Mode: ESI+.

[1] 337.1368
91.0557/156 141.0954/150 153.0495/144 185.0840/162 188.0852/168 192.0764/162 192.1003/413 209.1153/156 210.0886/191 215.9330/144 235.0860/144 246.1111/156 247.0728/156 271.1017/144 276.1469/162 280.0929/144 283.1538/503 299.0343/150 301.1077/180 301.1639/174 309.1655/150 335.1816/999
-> Ion formula probably C19H22NaO4+. Another ion of the same compound would help confirm this. It comes off at 188 s.

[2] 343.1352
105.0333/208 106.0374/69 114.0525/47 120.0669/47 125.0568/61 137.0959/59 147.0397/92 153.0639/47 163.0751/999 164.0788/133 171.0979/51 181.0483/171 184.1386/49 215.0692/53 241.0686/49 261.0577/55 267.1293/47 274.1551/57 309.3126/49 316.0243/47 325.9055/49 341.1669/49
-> Ion formula probably C16H23O8+. Another ion of the same compound would help confirm this. It comes off at 124 s.
Peak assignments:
- 105.0333: C7H5O+
- 137.0959: C9H13O+
- 163.0751: C10H11O2+
- 181.0483: C9H9O4+
- 215.0692: C13H11O3+
- 241.0686: C11H13O6+
- 261.0577: C10H13O8+ (loss of C6H10)

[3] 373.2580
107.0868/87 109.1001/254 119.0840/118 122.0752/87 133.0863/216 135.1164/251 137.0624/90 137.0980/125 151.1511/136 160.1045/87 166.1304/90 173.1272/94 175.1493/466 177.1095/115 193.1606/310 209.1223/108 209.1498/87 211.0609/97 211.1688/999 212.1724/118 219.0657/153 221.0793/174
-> Ion formula probably C20H37O6+. It comes off at 185 s.
Peak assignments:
- 107.0868: C8H11+
- 109.1001: C8H13+
- 119.0840: C9H11+
- 133.0863: C6H13O3+
- 135.1164: C10H15+
- 177.1095: C8H17O4+
- 211.1688: C13H23O2+

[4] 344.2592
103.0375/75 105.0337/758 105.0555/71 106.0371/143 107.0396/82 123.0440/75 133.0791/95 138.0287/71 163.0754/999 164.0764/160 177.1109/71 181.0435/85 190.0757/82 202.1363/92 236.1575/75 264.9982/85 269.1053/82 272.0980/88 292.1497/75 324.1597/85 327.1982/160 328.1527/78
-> Ion formula probably C22H34NO2+. It comes off at 139 s.
Peak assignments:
- 105.0337: C7H5O+
- 123.0440: C7H7O2+
- 163.0754: C10H11O2+

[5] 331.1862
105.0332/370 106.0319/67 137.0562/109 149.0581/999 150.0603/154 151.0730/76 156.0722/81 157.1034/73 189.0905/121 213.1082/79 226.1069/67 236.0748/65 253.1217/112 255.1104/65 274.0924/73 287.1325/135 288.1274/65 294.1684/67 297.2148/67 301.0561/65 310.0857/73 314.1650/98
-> Ion formula probably C18H28NaO4+. Another ion of the same compound would help confirm this. It comes off at 182 s.
Peak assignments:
- 105.0332: C7H5O+
- 137.0562: C6H10NaO2+
- 189.0905: C12H13O2+
- 213.1082: C9H18NaO4+

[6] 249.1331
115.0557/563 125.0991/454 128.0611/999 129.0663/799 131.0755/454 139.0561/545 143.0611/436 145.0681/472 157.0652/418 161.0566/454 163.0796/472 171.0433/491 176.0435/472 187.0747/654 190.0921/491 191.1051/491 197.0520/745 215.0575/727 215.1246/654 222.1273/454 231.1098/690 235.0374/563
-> Composition C11H21O6+; not identified further. A better scan would help confirm this. It comes off at 162 s.

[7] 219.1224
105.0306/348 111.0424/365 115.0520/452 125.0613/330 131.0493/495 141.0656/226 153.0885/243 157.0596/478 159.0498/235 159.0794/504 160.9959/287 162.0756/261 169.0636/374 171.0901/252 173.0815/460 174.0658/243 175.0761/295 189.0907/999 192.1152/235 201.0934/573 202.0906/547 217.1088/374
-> Composition C10H19O5+; not identified further. A better scan would help confirm this. It comes off at 162 s.

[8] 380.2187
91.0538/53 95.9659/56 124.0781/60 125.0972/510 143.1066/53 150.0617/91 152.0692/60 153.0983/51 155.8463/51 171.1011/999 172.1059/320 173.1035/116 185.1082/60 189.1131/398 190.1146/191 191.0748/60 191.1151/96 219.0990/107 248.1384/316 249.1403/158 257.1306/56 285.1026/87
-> Ion formula probably C19H30N3O5+. A better scan would help confirm this. It comes off at 182 s.
Peak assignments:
- 91.0538: C7H7+
- 125.0972: C8H13O+
- 143.1066: C8H15O2+
- 152.0692: C8H10NO2+
- 171.1011: C9H15O3+
- 185.1082: C12H13N2+
- 219.0990: C13H15O3+
- 248.1384: C13H18N3O2+

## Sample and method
Source: Homo sapiens
Acquired on: maXis
Material: skin swab
Data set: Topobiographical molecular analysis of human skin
